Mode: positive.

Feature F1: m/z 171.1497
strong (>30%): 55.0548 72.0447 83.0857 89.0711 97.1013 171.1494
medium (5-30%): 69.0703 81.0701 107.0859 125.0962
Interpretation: Likely formula C9H18N2O ([M+H]+, ion C9H19N2O+). Confidence 0.87. Observed at 26 s.
Fragment ions: m/z 171.1494 C9H19N2O+ precursor; m/z 125.0962 C8H13O+ loss of CH6N2; m/z 107.0859 C8H11+ loss of CH8N2O; m/z 97.1013 C7H13+ loss of C2H6N2O; m/z 89.0711 C3H9N2O+ loss of C6H10; m/z 83.0857 C6H11+ loss of C3H8N2O; m/z 81.0701 C6H9+ loss of C3H10N2O; m/z 72.0447 C3H6NO+ loss of C6H13N; m/z 69.0703 C5H9+; m/z 55.0548 C4H7+

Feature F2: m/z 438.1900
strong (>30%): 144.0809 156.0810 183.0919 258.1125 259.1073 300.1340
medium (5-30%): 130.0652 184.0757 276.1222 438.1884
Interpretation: Likely formula C20H27N3O8 ([M+H]+, ion C20H28N3O8+). A better scan would help confirm this. Confidence 0.79. Observed at 39 s.
Fragment ions: m/z 438.1884 C20H28N3O8+ precursor; m/z 300.1340 C16H18N3O3+; m/z 276.1222 C15H18NO4+; m/z 259.1073 C14H15N2O3+; m/z 258.1125 C15H16NO3+; m/z 184.0757 C12H10NO+; m/z 183.0919 C12H11N2+; m/z 156.0810 C11H10N+; m/z 144.0809 C10H10N+; m/z 130.0652 C9H8N+

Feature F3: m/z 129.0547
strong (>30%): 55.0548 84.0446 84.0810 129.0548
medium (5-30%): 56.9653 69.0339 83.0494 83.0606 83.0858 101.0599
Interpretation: Neutral losses: CO to 101.0599, CH2O2 to 83.0494, C2H4O2 to 69.0339, C2H2O3 to 55.0548. Fragments with one fitting formula: 101.0599 C5H9O2+, 84.0446 C4H6NO+, 83.0606 C4H7N2+, 83.0494 C5H7O+, 69.0339 C4H5O+, 55.0548 C4H7+. No formula scored well. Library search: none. Observed at 43 s.

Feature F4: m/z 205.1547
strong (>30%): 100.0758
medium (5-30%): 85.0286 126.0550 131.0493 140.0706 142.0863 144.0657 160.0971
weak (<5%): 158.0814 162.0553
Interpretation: Likely formula C9H17NO3 ([M+NH4]+, ion C9H21N2O3+). Confidence 0.84. Observed at 33 s.
Fragment ions: m/z 160.0971 C7H14NO3+ loss of C2H7N; m/z 142.0863 C7H12NO2+ loss of C2H9NO; m/z 100.0758 C5H10NO+; m/z 85.0286 C4H5O2+

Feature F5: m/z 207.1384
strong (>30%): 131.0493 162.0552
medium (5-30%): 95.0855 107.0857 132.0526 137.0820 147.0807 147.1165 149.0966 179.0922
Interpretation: Ion formula C13H19O2+; adduct and structure open. Much of the strong signal is not assigned to this ion. Observed at 22 s.

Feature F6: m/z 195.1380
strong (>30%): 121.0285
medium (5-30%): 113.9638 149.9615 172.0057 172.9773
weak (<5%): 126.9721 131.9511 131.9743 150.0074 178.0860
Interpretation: Likely formula C12H18O2 ([M+H]+, ion C12H19O2+). Much of the strong signal is not assigned to this ion. Observed at 32 s.

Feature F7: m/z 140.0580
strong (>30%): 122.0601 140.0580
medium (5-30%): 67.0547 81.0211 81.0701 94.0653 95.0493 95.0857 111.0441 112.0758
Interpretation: Fragments with one fitting formula: 95.0493 C6H7O+, 94.0653 C6H8N+, 67.0547 C5H7+. No formula scored well. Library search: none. Observed at 28 s.

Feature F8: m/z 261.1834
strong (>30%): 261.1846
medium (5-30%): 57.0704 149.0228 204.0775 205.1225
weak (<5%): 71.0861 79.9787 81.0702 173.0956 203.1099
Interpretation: Best ion formula, uncertain: C17H25O2+. A better scan would help confirm this. Confidence 0.65. Observed at 18 s.
Fragment ions: m/z 261.1846 C17H25O2+ precursor; m/z 205.1225 C13H17O2+ loss of C4H8; m/z 173.0956 C12H13O+ loss of C5H12O; m/z 81.0702 C6H9+; m/z 71.0861 C5H11+; m/z 57.0704 C4H9+

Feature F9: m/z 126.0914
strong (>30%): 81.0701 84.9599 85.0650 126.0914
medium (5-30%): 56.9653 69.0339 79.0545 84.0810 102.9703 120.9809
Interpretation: Ion formula C7H12NO+; adduct and structure open. Observed at 34 s.

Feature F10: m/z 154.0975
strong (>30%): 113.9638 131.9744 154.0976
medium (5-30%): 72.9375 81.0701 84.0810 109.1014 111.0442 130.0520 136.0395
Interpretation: Best ion formula, uncertain: C7H12N3O+. Much of the strong signal is not assigned to this ion. Observed at 42 s.

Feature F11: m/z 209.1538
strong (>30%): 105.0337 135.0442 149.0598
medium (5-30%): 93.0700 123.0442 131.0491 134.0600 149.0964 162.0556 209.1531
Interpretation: Ion formula C13H21O2+; adduct and structure open. A better scan would help confirm this. Much of the strong signal is not assigned to this ion. Observed at 21 s.

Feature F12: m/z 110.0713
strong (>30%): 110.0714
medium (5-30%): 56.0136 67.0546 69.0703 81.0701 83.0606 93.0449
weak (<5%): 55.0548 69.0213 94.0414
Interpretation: Likely formula C5H7N3 ([M+H]+, ion C5H8N3+). Observed at 21 s.

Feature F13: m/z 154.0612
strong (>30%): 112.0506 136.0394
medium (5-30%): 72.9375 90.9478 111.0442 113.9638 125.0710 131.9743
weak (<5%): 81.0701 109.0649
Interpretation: Likely formula C6H7N3O2 ([M+H]+, ion C6H8N3O2+). Observed at 37 s.

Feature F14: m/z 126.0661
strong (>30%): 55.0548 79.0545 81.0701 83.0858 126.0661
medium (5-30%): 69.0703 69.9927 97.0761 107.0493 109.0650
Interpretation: Ion formula C5H8N3O+; adduct and structure open. A better scan would help confirm this. Observed at 31 s.

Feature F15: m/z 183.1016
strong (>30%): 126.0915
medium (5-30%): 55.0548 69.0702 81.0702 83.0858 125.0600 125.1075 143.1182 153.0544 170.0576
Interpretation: Best ion formula, uncertain: C10H15O3+. A better scan would help confirm this. Much of the strong signal is not assigned to this ion. Observed at 29 s.

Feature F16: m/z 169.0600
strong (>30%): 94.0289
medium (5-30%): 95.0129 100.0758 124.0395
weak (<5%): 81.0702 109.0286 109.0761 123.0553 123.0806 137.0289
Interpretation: Likely formula C7H8N2O3 ([M+H]+, ion C7H9N2O3+). Confidence 0.87. Observed at 43 s.
Fragment ions: m/z 124.0395 C6H6NO2+ loss of CH3NO; m/z 123.0553 C6H7N2O+ loss of CH2O2; m/z 109.0286 C6H5O2+ loss of CH4N2O; m/z 95.0129 C5H3O2+ loss of C2H6N2O; m/z 94.0289 C5H4NO+ loss of C2H5NO2; m/z 81.0702 C6H9+ loss of CN2O3

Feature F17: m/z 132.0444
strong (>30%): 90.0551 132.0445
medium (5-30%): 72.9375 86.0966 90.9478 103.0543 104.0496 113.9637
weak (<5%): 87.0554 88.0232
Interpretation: Best ion formula, uncertain: C8H6NO+. Possibly formed in the source. Observed at 36 s.

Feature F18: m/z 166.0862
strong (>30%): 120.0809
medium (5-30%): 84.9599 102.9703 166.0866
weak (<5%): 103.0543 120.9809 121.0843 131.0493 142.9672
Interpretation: Likely Phenylalanine, NC(Cc1ccccc1)C(=O)O (C9H11NO2, [M+H]+). Confidence 0.83. Observed at 40 s.
Structure candidates for C9H11NO2 [M+H]+, most likely first: Phenylalanine, NC(Cc1ccccc1)C(=O)O: 83%; other: 17%
Fragment ions: m/z 166.0866 C9H12NO2+ precursor; m/z 120.0809 C8H10N+ phenylalanine immonium

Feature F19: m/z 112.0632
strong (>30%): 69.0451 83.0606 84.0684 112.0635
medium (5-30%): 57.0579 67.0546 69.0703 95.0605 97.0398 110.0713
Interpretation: Neutral losses: CO to 84.0684. Fragments with one fitting formula: 97.0398 C4H5N2O+, 95.0605 C5H7N2+, 83.0606 C4H7N2+, 69.0451 C3H5N2+, 67.0546 C5H7+. No formula scored well. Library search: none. Observed at 20 s.

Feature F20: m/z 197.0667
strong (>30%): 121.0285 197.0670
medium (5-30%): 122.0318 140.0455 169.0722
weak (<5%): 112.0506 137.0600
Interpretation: Ion formula C7H9N4O3+; adduct and structure open. A better scan would help confirm this. Observed at 37 s.

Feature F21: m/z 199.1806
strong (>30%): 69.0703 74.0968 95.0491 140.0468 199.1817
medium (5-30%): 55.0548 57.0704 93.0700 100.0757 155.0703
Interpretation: Likely formula C11H22N2O ([M+H]+, ion C11H23N2O+). Confidence 0.77. Observed at 19 s.
Fragment ions: m/z 199.1817 C11H23N2O+ precursor; m/z 100.0757 C5H10NO+ loss of C6H13N; m/z 95.0491 C6H7O+; m/z 93.0700 C7H9+; m/z 74.0968 C4H12N+; m/z 69.0703 C5H9+; m/z 57.0704 C4H9+; m/z 55.0548 C4H7+

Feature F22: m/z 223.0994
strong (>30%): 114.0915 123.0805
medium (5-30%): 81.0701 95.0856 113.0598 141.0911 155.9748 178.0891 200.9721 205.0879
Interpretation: Ion formula C9H19O4S+; adduct and structure open. A better scan would help confirm this. Much of the strong signal is not assigned to this ion. Observed at 33 s.

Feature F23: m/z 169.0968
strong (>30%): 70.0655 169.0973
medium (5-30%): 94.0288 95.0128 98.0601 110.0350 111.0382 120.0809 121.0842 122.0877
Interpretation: Likely formula C8H12N2O2 ([M+H]+, ion C8H13N2O2+). Confidence 0.88. Observed at 32 s.
Structure candidates for C8H12N2O2 [M+H]+, most likely first: N-(3-aminopropyl)furan-2-carboxamide, NCCCNC(=O)c1ccco1: 44%; Cyclo(-Ala-Pro), CC1N=C(O)C2CCCN2C1=O: 15%; other: 41%
Fragment ions: m/z 169.0973 C8H13N2O2+ precursor; m/z 98.0601 C5H8NO+ loss of C3H5NO; m/z 95.0128 C5H3O2+ loss of C3H10N2; m/z 94.0288 C5H4NO+ loss of C3H9NO; m/z 70.0655 C4H8N+ loss of C4H5NO2

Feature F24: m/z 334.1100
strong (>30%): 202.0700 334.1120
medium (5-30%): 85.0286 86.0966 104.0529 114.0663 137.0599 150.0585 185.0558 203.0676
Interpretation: Fragments with one fitting formula: 114.0663 C4H8N3O+, 86.0966 C5H12N+, 85.0286 C4H5O2+. No formula scored well. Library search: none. Observed at 38 s.

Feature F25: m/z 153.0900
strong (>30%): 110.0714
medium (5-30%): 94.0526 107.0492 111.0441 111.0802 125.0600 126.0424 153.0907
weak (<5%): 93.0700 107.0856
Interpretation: Likely formula C9H12O2 ([M+H]+, ion C9H13O2+). Observed at 26 s.

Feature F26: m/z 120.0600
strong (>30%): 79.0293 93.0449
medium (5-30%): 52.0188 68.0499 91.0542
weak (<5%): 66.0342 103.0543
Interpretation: No formula scored well. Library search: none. Observed at 25 s.

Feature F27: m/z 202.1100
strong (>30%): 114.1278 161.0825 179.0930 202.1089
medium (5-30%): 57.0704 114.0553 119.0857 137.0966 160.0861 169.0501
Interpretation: Best ion formula, uncertain: C10H12N5+. Much of the strong signal is not assigned to this ion. Observed at 20 s.

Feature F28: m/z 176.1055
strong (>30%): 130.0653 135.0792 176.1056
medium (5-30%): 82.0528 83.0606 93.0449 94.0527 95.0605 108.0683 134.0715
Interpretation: Fragments with one fitting formula: 134.0715 C7H8N3+, 130.0653 C9H8N+. No formula scored well. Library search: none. Observed at 19 s.

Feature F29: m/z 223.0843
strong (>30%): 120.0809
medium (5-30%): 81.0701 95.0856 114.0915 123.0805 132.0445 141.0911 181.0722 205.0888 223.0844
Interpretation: Fragments with one fitting formula: 120.0809 C8H10N+, 114.0915 C6H12NO+, 81.0701 C6H9+. No formula scored well. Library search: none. Observed at 37 s.

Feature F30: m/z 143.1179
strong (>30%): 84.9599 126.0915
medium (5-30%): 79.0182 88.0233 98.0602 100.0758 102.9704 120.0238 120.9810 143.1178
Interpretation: Ion formula C7H15N2O+; adduct and structure open. Much of the strong signal is not assigned to this ion. Observed at 40 s.

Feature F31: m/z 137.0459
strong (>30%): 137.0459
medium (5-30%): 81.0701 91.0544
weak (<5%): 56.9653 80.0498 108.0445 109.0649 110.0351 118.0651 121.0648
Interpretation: Likely formula C5H4N4O ([M+H]+, ion C5H5N4O+). Observed at 36 s.

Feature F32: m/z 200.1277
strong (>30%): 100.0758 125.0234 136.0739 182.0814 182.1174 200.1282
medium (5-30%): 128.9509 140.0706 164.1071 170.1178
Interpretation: Best ion formula, uncertain: C10H18NO3+. Confidence 0.56. Observed at 33 s.
Fragment ions: m/z 200.1282 C10H18NO3+ precursor; m/z 182.1174 C10H16NO2+ loss of H2O; m/z 170.1178 C9H16NO2+ loss of CH2O; m/z 164.1071 C10H14NO+ loss of 2 H2O; m/z 140.0706 C7H10NO2+ loss of C3H8O; m/z 100.0758 C5H10NO+

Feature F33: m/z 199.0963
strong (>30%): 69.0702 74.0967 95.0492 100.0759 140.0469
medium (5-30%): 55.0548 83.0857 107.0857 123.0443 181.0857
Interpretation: Likely formula C10H14O4 ([M+H]+, ion C10H15O4+). Confidence 0.92. Observed at 24 s.
Fragment ions: m/z 181.0857 C10H13O3+ loss of H2O; m/z 140.0469 C7H8O3+•; m/z 123.0443 C7H7O2+ loss of C3H8O2; m/z 107.0857 C8H11+ loss of C2H4O4; m/z 95.0492 C6H7O+; m/z 83.0857 C6H11+; m/z 69.0702 C5H9+; m/z 55.0548 C4H7+

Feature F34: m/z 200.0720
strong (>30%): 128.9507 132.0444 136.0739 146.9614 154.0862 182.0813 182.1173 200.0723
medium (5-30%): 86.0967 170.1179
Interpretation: Best ion formula, uncertain: C7H15NNaO2S+. Another ion of the same compound would help confirm this. Observed at 39 s.

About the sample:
Source: Homo sapiens
Acquired on: Q Exactive
Study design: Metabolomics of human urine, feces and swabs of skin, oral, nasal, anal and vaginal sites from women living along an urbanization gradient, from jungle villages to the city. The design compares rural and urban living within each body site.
Extract: methanol
Method: C18 positive ESI, Q Exactive
Material: urine
Clinical group: healthy
Study: Amerindians UrbanizationGradient
Keywords: feces, urine, skin, urban
